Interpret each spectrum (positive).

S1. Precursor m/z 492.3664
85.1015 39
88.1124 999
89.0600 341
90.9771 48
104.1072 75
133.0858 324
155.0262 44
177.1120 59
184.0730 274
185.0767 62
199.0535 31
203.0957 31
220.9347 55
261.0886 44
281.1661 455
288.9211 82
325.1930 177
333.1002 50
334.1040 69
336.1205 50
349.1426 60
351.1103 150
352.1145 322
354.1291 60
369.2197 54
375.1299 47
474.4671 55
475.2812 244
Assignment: By mass alone: 133.0858 C6H13O3+, 89.0600 C4H9O2+, 88.1124 C5H14N+. Commonly read as 133.0858 (polyethylene glycol unit), 89.0600 (polyethylene glycol unit), though other structures fit. Elutes at 1.8 min. Collision energy 25.

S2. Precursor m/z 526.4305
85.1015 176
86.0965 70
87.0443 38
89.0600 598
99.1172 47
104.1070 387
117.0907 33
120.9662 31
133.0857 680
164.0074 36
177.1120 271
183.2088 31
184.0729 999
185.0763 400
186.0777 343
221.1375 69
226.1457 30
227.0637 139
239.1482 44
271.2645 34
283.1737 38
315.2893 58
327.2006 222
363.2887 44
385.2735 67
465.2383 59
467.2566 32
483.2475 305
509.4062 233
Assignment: Mass differences fit NH3 to 509.4062. By mass alone: 133.0857 C6H13O3+, 104.1070 C5H14NO+, 89.0600 C4H9O2+. Commonly read as 133.0857 (polyethylene glycol unit), 104.1070 (choline), 89.0600 (polyethylene glycol unit), though other structures fit. Elutes at 1.9 min. Collision energy 25.

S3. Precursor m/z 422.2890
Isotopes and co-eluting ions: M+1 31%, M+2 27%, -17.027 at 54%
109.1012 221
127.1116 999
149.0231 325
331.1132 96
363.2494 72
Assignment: Likely formula C24H36O5 ([M+NH4]+, ion C24H40NO5+). Class: Benzene and substituted derivatives. Another ion of the same compound would help confirm this. Elutes at 1.9 min. Collision energy 25.

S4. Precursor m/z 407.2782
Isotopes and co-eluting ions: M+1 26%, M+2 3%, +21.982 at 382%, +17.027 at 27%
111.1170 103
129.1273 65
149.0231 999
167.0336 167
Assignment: Fragments: 167.0336 C8H7O4+, 149.0231 C8H5O3+, 111.1170 C8H15+. Likely formula C24H38O5 ([M+H]+, ion C24H39O5+). Elutes at 1.9 min. Collision energy 25.
Candidates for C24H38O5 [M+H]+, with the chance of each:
- CCCCC(CC)COC(=O)c1ccccc1C(=O)OCC(CC)CC(O)CC: 5%
- CCCCCCCCOC(=O)c1ccccc1C(=O)OCCCCCCCCO (in silico): 5%
- none of these: 90%

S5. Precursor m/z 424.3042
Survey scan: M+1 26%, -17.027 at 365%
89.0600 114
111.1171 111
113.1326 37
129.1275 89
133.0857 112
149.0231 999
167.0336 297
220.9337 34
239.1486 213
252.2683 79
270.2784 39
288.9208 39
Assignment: Main product ions: 167.0336 C8H7O4+, 149.0231 C8H5O3+, 129.1275 C8H17O+, 111.1171 C8H15+. Likely formula C24H38O5 ([M+NH4]+, ion C24H42NO5+). Elutes at 1.9 min. Collision energy 25.

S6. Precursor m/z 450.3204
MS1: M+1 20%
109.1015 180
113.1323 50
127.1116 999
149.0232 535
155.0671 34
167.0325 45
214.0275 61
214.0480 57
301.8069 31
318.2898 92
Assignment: Assigned ions: 149.0232 C8H5O3+, 127.1116 C8H15O+, 113.1323 C8H17+, 109.1015 C8H13+. Tentative composition C26H44NO5+. Class: Benzene and substituted derivatives. Elutes at 1.9 min. Collision energy 25.

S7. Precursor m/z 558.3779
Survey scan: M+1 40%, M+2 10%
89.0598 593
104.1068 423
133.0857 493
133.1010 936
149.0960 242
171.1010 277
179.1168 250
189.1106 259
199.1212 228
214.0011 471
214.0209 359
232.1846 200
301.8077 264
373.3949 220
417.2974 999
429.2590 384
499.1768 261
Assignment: Composition C33H52NO6+; not identified further. This scan alone may not settle the call. Elutes at 1.9 min. Collision energy 25.

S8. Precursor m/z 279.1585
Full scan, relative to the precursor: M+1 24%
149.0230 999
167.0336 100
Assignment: Peaks explained: 167.0336 C8H7O4+, 149.0230 C8H5O3+. Tentatively MEHP, CCCCC(CC)COC(=O)c1ccccc1C(=O)O or a related isomer (C16H22O4, [M+H]+). Elutes at 1.9 min. Collision energy 25.
Candidates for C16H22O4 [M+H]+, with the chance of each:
- MEHP, CCCCC(CC)COC(=O)c1ccccc1C(=O)O: 46%
- Octyl hydrogen phthalate, CCCCCCCCOC(=O)c1ccccc1C(=O)O: 4%
- none of these: 50%

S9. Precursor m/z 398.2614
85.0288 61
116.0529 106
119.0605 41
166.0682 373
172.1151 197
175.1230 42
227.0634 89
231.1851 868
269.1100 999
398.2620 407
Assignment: Tentative composition C24H36N3S+. Elutes at 1.9 min. Collision energy 25.

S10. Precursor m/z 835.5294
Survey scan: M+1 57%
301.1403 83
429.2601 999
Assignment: Fragment formulas: 429.2601 C24H38NaO5+, 301.1403 C16H22NaO4+. Tentative composition C48H76NaO10+. Elutes at 1.9 min. Collision energy 25.

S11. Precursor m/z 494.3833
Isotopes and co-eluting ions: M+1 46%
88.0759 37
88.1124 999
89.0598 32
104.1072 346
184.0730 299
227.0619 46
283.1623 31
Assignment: Candidate ion formulas, none certain: C29H52NO5+ (67% of fragment height). By mass alone: 104.1072 C5H14NO+, 88.1124 C5H14N+. Commonly read as 104.1072 (choline), though other structures fit. Elutes at 1.9 min. Collision energy 25.

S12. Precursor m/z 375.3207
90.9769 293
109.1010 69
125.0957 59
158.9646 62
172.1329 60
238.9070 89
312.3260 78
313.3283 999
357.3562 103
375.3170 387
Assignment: By mass alone: 172.1329 C9H18NO2+, 109.1010 C8H13+. The spectrum may be mixed. Elutes at 1.9 min. Collision energy 25.

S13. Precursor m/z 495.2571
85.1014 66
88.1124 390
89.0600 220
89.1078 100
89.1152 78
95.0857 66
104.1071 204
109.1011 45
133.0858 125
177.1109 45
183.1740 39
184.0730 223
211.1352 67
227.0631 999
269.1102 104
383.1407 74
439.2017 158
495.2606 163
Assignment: By mass alone: 104.1071 C5H14NO+, 89.0600 C4H9O2+, 88.1124 C5H14N+. Commonly read as 104.1071 (choline), 89.0600 (polyethylene glycol unit), though other structures fit. Elutes at 1.9 min. Collision energy 25.

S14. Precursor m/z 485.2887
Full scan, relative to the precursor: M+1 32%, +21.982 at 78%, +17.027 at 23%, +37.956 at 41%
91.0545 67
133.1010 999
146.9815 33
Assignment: [M+H]+ of C29H40O6, probably CCCc1ccc(C2OC(C(O)CO)C3OC(c4ccc(CCC)cc4)OC(CCC)C3O2)cc1. Elutes at 1.9 min. Collision energy 25.
Candidates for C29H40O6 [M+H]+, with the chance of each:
- CCCc1ccc(C2OC(C(O)CO)C3OC(c4ccc(CCC)cc4)OC(CCC)C3O2)cc1: 72%
- none of these: 28%

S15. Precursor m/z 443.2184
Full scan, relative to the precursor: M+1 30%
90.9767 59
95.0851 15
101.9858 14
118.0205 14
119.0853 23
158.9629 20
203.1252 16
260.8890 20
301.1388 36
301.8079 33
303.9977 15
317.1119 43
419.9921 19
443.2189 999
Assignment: Tentative composition C24H36KO5+. Another ion of the same compound would help confirm this. Elutes at 1.9 min. Collision energy 25.

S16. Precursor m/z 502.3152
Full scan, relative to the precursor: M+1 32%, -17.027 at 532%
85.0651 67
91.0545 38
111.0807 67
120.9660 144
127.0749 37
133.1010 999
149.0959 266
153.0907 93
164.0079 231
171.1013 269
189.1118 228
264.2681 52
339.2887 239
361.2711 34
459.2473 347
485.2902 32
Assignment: [M+NH4]+ of C29H40O6, probably CCCc1ccc(C2OC(C(O)CO)C3OC(c4ccc(CCC)cc4)OC(CCC)C3O2)cc1. Class: Benzene and substituted derivatives. Elutes at 2.0 min. Collision energy 25.
Candidates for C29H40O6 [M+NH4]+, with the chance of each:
- CCCc1ccc(C2OC(C(O)CO)C3OC(c4ccc(CCC)cc4)OC(CCC)C3O2)cc1: 89%
- none of these: 11%

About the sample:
Organism or sample type: Homo sapiens
Acquired on: ABI Sciex 6600 TripleTOF
Run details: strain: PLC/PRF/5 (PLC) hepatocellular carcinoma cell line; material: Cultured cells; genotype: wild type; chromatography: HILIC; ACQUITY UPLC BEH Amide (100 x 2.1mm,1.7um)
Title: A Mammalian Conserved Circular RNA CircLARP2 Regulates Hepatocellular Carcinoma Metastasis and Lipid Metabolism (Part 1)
